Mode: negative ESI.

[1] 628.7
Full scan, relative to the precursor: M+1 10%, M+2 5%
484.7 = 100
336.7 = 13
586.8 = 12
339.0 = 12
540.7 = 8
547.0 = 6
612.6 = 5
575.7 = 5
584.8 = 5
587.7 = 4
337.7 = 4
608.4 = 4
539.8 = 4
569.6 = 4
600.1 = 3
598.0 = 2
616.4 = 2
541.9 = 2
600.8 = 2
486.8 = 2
Reads as inorganic or metal-containing ion. Estimated probability 0.65. Eluted at 105.3 min. Collision energy 35.

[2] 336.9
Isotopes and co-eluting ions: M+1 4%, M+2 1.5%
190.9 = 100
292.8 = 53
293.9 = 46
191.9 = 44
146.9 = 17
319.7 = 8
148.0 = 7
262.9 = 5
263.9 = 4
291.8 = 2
Reads as inorganic or metal-containing ion. Estimated probability 0.65. Eluted at 105.4 min. Collision energy 35.

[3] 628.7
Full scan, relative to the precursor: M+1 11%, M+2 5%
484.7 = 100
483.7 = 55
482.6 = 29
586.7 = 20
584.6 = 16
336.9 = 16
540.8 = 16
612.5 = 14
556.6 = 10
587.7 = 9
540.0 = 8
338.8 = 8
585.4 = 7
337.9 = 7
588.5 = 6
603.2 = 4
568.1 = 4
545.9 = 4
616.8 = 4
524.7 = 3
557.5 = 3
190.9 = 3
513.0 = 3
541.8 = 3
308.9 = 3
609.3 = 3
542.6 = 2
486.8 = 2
Reads as inorganic or metal-containing ion. Estimated probability 0.65. Eluted at 105.4 min. Collision energy 35.

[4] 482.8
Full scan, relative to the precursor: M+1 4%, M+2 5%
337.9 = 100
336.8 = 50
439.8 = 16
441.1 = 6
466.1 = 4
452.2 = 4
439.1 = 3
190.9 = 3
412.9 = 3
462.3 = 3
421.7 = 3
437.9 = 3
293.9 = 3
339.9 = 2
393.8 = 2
Reads as inorganic or metal-containing ion. Estimated probability 0.65. Eluted at 105.4 min. Collision energy 35.

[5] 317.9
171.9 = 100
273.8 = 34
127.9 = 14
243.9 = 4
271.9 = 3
Reads as inorganic or metal-containing ion. Estimated probability 0.65. Eluted at 105.4 min. Collision energy 35.

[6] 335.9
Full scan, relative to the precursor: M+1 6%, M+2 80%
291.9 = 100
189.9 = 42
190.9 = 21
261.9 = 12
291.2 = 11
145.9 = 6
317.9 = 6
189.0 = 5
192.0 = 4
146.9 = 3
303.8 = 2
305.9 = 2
Reads as inorganic or metal-containing ion. Estimated probability 0.65. Eluted at 105.4 min. Collision energy 35.

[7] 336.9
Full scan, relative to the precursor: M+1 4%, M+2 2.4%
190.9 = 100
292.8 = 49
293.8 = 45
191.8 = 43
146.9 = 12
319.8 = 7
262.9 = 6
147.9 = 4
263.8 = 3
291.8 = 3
Reads as inorganic or metal-containing ion. Estimated probability 0.65. Eluted at 105.4 min. Collision energy 35.

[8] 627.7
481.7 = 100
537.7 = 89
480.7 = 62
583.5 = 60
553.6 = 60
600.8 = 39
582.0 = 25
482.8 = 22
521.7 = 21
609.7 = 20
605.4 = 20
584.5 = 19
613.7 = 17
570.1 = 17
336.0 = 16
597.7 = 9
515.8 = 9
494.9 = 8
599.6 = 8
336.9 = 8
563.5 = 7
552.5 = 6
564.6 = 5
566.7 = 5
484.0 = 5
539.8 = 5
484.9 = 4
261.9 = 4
Reads as inorganic or metal-containing ion. Estimated probability 0.65. Eluted at 105.4 min. Collision energy 35.

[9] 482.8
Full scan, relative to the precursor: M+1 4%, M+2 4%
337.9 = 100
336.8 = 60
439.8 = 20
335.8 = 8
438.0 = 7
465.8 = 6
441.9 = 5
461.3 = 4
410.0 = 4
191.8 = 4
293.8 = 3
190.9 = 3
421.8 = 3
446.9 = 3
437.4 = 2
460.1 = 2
Reads as inorganic or metal-containing ion. Estimated probability 0.65. Eluted at 105.4 min. Collision energy 35.

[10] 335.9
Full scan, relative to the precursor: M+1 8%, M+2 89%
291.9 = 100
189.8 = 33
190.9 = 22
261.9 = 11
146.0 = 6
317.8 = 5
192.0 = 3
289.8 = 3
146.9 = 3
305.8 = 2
Reads as inorganic or metal-containing ion. Estimated probability 0.65. Eluted at 105.4 min. Collision energy 35.

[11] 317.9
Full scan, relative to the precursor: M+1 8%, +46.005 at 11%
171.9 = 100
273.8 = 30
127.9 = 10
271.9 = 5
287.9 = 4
Reads as inorganic or metal-containing ion. Estimated probability 0.65. Eluted at 105.4 min. Collision energy 35.

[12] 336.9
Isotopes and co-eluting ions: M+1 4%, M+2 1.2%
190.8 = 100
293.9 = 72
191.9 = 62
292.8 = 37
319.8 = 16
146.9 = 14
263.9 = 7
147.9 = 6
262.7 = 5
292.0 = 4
Reads as inorganic or metal-containing ion. Estimated probability 0.65. Eluted at 105.5 min. Collision energy 35.

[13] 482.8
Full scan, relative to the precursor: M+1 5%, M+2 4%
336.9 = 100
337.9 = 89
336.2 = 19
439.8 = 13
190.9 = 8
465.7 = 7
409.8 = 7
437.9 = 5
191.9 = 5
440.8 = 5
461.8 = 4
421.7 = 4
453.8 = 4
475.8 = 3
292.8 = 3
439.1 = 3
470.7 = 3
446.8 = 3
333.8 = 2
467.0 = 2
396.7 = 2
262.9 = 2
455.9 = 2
Reads as inorganic or metal-containing ion. Estimated probability 0.65. Eluted at 105.5 min. Collision energy 35.

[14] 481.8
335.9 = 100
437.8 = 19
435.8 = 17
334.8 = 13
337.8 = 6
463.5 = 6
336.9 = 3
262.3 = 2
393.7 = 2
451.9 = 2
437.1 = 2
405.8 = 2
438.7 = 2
Reads as inorganic or metal-containing ion. Estimated probability 0.65. The spectrum may be mixed. Eluted at 105.5 min. Collision energy 35.

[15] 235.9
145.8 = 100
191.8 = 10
Reads as inorganic or metal-containing ion. Estimated probability 0.65. Eluted at 105.5 min. Collision energy 35.

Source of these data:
Listed for the study as a whole: food metagenome, blank sample
Instrument: LTQ-FT (Thermo Fisher Scientific)
This injection: food: Liquid milk; organism: food metagenome
Data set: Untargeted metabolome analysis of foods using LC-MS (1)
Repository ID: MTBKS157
